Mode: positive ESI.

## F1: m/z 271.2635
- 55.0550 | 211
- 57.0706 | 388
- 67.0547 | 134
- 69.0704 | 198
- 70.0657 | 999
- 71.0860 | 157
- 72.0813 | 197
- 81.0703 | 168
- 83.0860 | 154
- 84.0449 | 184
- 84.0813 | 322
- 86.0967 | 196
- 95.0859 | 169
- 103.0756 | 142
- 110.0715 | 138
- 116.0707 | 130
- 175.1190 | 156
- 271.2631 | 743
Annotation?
Fragments with one fitting formula: 103.0756 C5H11O2+, 83.0860 C6H11+, 71.0860 C5H11+, 70.0657 C4H8N+, 69.0704 C5H9+, 67.0547 C5H7+, 57.0706 C4H9+, 55.0550 C4H7+. No formula scored well. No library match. Retention time: 0.8 min.

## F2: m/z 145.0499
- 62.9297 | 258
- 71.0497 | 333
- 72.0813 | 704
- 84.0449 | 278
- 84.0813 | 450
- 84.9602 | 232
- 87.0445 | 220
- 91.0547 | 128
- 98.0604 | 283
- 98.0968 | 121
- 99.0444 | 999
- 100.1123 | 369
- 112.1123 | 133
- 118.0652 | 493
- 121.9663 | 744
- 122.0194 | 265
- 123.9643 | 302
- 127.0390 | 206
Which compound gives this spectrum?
Precursor loses H2O to 127.0390, CH2O2 to 99.0444, C2H2O3 to 71.0497. Fragments with one fitting formula: 99.0444 C5H7O2+, 91.0547 C7H7+, 87.0445 C4H7O2+, 84.0449 C4H6NO+, 71.0497 C4H7O+. No formula scored well. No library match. Retention time: 0.8 min.

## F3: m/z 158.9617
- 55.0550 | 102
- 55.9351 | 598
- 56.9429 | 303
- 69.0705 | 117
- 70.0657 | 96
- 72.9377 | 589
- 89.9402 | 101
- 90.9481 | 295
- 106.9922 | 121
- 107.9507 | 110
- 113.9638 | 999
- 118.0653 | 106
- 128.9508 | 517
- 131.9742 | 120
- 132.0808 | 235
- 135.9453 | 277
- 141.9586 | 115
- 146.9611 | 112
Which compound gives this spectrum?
Likely inorganic or metal-containing ion. Confidence 0.80. Retention time: 0.9 min.

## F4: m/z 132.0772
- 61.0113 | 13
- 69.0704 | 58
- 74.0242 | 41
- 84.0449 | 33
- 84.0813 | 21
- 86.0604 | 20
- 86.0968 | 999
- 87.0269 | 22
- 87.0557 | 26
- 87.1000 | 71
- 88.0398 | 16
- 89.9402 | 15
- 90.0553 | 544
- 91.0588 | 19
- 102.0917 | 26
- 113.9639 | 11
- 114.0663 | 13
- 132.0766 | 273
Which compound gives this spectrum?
The ion is C4H10N3O2+. Some main peaks are unassigned, so the spectrum may be mixed. Retention time: 0.9 min.

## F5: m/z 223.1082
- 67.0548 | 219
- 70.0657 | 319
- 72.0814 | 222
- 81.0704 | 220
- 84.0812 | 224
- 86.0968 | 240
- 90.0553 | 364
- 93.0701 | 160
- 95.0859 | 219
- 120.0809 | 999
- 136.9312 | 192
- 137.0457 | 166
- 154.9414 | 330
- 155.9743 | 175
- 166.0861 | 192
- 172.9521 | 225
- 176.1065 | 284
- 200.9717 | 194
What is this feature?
Ion formula probably C11H15N2O3+. Confidence 0.74. Retention time: 0.9 min.
Candidates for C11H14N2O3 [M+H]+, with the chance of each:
- 0.28 Glycyl-phenylalanine, NCC(=O)NC(Cc1ccccc1)C(=O)O
- 0.72 none of these
Peak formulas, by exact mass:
- m/z 67.0548 C5H7+
- m/z 70.0657 C4H8N+
- m/z 72.0814 C4H10N+
- m/z 81.0704 C6H9+
- m/z 84.0812 C5H10N+
- m/z 86.0968 C5H12N+
- m/z 90.0553 C3H8NO2+
- m/z 93.0701 C7H9+
- m/z 95.0859 C7H11+
- m/z 120.0809 C8H10N+
- m/z 166.0861 C9H12NO2+

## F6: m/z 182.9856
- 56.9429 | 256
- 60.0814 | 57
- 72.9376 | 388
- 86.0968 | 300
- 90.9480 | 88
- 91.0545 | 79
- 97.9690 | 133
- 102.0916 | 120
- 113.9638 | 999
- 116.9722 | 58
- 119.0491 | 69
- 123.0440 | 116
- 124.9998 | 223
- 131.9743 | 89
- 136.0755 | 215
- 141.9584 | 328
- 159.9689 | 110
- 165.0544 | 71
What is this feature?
Probably not a sample metabolite as such: iron adduct ion, FeC5H7N2O2+. Confidence 0.93. Retention time: 0.9 min.

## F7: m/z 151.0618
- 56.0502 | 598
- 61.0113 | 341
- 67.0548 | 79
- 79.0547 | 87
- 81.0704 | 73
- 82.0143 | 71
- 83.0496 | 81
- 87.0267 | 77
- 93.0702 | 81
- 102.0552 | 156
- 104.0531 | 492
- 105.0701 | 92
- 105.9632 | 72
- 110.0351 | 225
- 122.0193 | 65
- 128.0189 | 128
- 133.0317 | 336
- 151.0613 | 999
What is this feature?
The ion is C6H7N4O+. Retention time: 0.9 min.

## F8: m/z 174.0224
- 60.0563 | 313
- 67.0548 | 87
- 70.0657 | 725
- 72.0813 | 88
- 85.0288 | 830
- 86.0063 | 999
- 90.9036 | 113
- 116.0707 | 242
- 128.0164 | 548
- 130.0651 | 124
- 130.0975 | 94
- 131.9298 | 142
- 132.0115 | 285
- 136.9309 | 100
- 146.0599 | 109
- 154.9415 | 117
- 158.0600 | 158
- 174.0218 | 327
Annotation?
Ion formula probably C6H8NO3S+. This ion alone may not settle the call. Confidence 0.61. Retention time: 0.9 min.
Peak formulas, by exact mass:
- m/z 67.0548 C5H7+
- m/z 70.0657 C4H8N+
- m/z 85.0288 C4H5O2+
- m/z 86.0063 C3H4NS+
- m/z 128.0164 C5H6NOS+
- m/z 132.0115 C4H6NO2S+
- m/z 174.0218 C6H8NO3S+ (precursor)

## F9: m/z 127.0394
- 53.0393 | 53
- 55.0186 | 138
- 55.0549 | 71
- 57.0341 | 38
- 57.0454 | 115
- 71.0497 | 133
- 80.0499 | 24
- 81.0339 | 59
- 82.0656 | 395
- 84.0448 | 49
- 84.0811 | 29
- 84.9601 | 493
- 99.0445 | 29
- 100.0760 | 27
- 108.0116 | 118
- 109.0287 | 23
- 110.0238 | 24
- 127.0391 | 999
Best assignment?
Ion formula probably C6H7O3+. A better scan would help confirm this. Retention time: 0.9 min.

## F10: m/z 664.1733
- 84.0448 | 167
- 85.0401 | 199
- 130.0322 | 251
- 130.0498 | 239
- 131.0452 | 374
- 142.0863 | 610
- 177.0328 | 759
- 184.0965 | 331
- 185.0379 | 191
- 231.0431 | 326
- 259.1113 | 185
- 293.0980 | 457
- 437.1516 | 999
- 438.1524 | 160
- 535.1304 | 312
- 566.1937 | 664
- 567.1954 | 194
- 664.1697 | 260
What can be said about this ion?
Precursor loses C5H7NO3 to 535.1304. Fragments with one fitting formula: 130.0498 C5H8NO3+, 85.0401 C3H5N2O+, 84.0448 C4H6NO+. No formula scored well. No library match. Retention time: 0.9 min.

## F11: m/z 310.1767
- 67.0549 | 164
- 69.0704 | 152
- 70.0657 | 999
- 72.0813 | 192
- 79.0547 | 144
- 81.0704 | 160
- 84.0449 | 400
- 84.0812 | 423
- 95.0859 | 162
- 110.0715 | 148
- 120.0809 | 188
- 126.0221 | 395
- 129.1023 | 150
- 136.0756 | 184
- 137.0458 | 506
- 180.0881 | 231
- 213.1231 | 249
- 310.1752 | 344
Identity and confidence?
Tentatively Pro-Pro-Pro, O=C(O)C1CCCN1C(=O)C1CCCN1C(=O)C1CCCN1 or a related isomer (C15H23N3O4, [M+H]+). Class: Polypeptides. Confidence 0.69. Retention time: 0.9 min.
Candidates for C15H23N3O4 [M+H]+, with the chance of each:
- 0.69 Pro-Pro-Pro, O=C(O)C1CCCN1C(=O)C1CCCN1C(=O)C1CCCN1
- 0.31 none of these
Peak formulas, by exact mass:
- m/z 67.0549 C5H7+
- m/z 69.0704 C5H9+
- m/z 70.0657 C4H8N+
- m/z 72.0813 C4H10N+
- m/z 79.0547 C6H7+
- m/z 81.0704 C6H9+
- m/z 84.0449 C4H6NO+
- m/z 84.0812 C5H10N+
- m/z 95.0859 C7H11+
- m/z 110.0715 C5H8N3+
- m/z 120.0809 C8H10N+
- m/z 129.1023 C6H13N2O+
- m/z 136.0756 C8H10NO+
- m/z 213.1231 C10H17N2O3+
- m/z 310.1752 C15H24N3O4+ (precursor)

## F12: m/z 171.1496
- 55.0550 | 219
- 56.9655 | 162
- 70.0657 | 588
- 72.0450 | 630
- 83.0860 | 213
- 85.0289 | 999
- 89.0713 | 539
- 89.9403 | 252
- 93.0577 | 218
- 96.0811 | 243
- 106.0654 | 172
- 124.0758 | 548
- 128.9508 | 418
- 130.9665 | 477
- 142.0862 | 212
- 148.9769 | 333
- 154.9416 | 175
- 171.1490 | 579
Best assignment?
Ion formula probably C9H19N2O+. A better scan would help confirm this. Retention time: 0.9 min.

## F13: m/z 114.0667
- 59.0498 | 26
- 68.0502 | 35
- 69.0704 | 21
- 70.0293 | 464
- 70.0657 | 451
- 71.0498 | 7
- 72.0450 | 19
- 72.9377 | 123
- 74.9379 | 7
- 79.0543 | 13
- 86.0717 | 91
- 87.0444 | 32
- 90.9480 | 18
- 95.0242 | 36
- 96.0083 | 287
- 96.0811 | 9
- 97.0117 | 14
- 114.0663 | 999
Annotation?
[M+H]+ of C4H7N3O; probably Creatinine, CN1CC(=O)NC1=N or a near isomer. Retention time: 0.9 min.

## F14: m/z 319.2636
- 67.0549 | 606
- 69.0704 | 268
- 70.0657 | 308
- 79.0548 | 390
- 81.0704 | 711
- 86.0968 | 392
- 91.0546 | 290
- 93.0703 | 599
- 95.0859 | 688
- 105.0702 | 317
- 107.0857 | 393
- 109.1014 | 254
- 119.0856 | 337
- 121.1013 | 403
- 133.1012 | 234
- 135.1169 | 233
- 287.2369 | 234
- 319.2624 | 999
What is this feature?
Precursor loses CH4O to 287.2369. Fragments with one fitting formula: 135.1169 C10H15+, 133.1012 C10H13+, 121.1013 C9H13+, 119.0856 C9H11+, 109.1014 C8H13+, 107.0857 C8H11+, 105.0702 C8H9+, 95.0859 C7H11+, 93.0703 C7H9+, 91.0546 C7H7+, 86.0968 C5H12N+, 81.0704 C6H9+, 79.0548 C6H7+, 70.0657 C4H8N+, 69.0704 C5H9+, 67.0549 C5H7+. No formula scored well. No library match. Retention time: 0.9 min.

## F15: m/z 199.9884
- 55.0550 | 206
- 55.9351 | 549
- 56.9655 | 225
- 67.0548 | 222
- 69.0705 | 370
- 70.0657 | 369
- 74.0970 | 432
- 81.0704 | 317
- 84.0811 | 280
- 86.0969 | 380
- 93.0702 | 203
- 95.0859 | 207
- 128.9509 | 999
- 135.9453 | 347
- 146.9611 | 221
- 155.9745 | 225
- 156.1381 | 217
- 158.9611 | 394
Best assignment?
Likely inorganic or metal-containing ion. Confidence 0.80. Retention time: 0.9 min.

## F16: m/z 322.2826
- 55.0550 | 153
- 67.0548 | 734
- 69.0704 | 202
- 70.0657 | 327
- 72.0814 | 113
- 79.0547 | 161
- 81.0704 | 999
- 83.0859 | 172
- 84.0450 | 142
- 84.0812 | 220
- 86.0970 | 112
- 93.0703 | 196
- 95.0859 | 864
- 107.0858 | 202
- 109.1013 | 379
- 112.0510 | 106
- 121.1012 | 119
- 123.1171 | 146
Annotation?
Fragments with one fitting formula: 121.1012 C9H13+, 109.1013 C8H13+, 107.0858 C8H11+, 95.0859 C7H11+, 93.0703 C7H9+, 86.0970 C5H12N+, 84.0812 C5H10N+, 84.0450 C4H6NO+, 83.0859 C6H11+, 81.0704 C6H9+, 79.0547 C6H7+, 72.0814 C4H10N+, 70.0657 C4H8N+, 69.0704 C5H9+, 67.0548 C5H7+, 55.0550 C4H7+. No formula scored well. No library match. Retention time: 0.9 min.

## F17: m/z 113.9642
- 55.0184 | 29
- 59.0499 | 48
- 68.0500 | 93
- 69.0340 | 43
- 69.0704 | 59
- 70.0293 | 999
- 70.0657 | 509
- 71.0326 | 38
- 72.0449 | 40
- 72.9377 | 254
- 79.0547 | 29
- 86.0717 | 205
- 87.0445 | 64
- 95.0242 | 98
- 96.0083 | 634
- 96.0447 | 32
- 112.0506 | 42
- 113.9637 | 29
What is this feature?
No formula scored well. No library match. Retention time: 0.9 min.

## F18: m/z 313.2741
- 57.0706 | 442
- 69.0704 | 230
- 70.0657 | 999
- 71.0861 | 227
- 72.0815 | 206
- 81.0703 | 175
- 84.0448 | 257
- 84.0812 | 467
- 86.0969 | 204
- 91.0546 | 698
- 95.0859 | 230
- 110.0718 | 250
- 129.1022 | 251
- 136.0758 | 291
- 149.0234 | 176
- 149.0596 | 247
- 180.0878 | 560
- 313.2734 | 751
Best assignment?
Fragments with one fitting formula: 95.0859 C7H11+, 91.0546 C7H7+, 86.0969 C5H12N+, 84.0812 C5H10N+, 84.0448 C4H6NO+, 81.0703 C6H9+, 72.0815 C4H10N+, 71.0861 C5H11+, 70.0657 C4H8N+, 69.0704 C5H9+, 57.0706 C4H9+. No formula scored well. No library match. Retention time: 0.9 min.

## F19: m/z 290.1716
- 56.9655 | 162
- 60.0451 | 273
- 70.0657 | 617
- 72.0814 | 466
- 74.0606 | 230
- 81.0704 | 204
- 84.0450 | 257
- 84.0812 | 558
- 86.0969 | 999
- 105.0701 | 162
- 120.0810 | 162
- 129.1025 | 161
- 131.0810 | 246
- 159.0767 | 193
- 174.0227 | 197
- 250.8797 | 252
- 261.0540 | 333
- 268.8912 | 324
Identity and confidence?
Likely formula C12H23N3O5 ([M+H]+, ion C12H24N3O5+). Confidence 0.90. Retention time: 0.9 min.
Peak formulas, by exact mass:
- m/z 60.0451 C2H6NO+
- m/z 70.0657 C4H8N+
- m/z 72.0814 C4H10N+
- m/z 74.0606 C3H8NO+
- m/z 81.0704 C6H9+
- m/z 84.0450 C4H6NO+
- m/z 84.0812 C5H10N+
- m/z 86.0969 C5H12N+
- m/z 105.0701 C8H9+
- m/z 120.0810 C8H10N+
- m/z 129.1025 C6H13N2O+
- m/z 131.0810 C5H11N2O2+
- m/z 159.0767 C6H11N2O3+

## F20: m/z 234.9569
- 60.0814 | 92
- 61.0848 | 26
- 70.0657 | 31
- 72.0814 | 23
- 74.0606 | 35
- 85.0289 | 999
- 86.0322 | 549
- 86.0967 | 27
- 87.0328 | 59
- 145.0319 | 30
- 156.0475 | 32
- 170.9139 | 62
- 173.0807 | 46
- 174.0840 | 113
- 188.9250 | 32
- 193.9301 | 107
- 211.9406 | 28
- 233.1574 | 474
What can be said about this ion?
Likely inorganic or metal-containing ion. A better scan would help confirm this. Confidence 0.78. Retention time: 0.9 min.

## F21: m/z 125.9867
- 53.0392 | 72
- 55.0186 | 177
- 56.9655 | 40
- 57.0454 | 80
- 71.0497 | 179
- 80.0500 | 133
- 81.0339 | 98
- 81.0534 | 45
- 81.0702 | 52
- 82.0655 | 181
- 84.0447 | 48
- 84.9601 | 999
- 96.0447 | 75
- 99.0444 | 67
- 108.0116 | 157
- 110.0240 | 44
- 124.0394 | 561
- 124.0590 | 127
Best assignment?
No formula scored well. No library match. Retention time: 0.9 min.

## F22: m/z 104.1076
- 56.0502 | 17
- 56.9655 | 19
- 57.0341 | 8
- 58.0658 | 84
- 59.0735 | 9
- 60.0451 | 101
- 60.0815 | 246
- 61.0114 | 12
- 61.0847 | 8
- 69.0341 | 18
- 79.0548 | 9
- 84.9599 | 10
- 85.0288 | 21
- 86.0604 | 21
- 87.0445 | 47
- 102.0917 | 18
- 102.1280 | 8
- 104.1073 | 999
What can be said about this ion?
Ion formula probably C5H14NO+. Possibly formed in the source. Confidence 0.83. Retention time: 1.0 min.
Peak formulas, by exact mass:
- m/z 56.0502 C3H6N+
- m/z 58.0658 C3H8N+
- m/z 60.0451 C2H6NO+
- m/z 60.0815 C3H10N+
- m/z 104.1073 C5H14NO+ (precursor)

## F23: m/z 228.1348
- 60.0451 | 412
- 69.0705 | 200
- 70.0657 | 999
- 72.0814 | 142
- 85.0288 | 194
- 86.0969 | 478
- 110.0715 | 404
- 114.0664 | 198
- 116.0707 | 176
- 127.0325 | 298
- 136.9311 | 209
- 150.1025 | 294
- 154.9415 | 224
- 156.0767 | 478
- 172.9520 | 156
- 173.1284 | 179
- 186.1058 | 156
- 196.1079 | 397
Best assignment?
Ion formula probably C10H18N3O3+. This ion alone may not settle the call. Confidence 0.84. Retention time: 1.0 min.
Peak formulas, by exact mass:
- m/z 60.0451 C2H6NO+
- m/z 69.0705 C5H9+
- m/z 70.0657 C4H8N+
- m/z 72.0814 C4H10N+
- m/z 85.0288 C4H5O2+
- m/z 86.0969 C5H12N+
- m/z 110.0715 C5H8N3+
- m/z 114.0664 C4H8N3O+
- m/z 116.0707 C5H10NO2+
- m/z 150.1025 C8H12N3+
- m/z 156.0767 C6H10N3O2+
- m/z 173.1284 C8H17N2O2+
- m/z 196.1079 C9H14N3O2+

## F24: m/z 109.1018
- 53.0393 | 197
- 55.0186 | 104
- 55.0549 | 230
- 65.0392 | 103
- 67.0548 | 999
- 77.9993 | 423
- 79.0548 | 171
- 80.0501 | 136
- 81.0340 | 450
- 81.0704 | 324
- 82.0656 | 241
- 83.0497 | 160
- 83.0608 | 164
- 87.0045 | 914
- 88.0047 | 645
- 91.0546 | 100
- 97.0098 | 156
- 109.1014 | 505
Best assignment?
The ion is C8H13+. A better scan would help confirm this. Some main peaks are unassigned, so the spectrum may be mixed. Retention time: 1.0 min.

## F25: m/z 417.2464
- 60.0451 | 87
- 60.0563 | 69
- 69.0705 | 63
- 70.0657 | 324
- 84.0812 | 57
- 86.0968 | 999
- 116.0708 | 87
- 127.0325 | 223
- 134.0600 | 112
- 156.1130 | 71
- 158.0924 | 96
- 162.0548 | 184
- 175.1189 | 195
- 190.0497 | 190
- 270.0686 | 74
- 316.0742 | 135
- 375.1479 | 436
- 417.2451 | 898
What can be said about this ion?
Likely formula C17H32N6O6 ([M+H]+, ion C17H33N6O6+). Confidence 0.75. Retention time: 1.0 min.
Peak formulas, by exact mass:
- m/z 60.0451 C2H6NO+
- m/z 69.0705 C5H9+
- m/z 70.0657 C4H8N+
- m/z 84.0812 C5H10N+
- m/z 86.0968 C5H12N+
- m/z 116.0708 C5H10NO2+
- m/z 134.0600 C8H8NO+
- m/z 156.1130 C7H14N3O+
- m/z 158.0924 C6H12N3O2+
- m/z 162.0548 C9H8NO2+
- m/z 175.1189 C6H15N4O2+
- m/z 190.0497 C10H8NO3+
- m/z 417.2451 C17H33N6O6+ (precursor)

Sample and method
Species: Mus musculus
Acquired on: Q Exactive Plus
Sample: treatment: benznidazole; time: 10 days of treatment; health: acute Chagas disease (T. cruzi infected); intestine segment position: B; material: large intestine tissue
Title: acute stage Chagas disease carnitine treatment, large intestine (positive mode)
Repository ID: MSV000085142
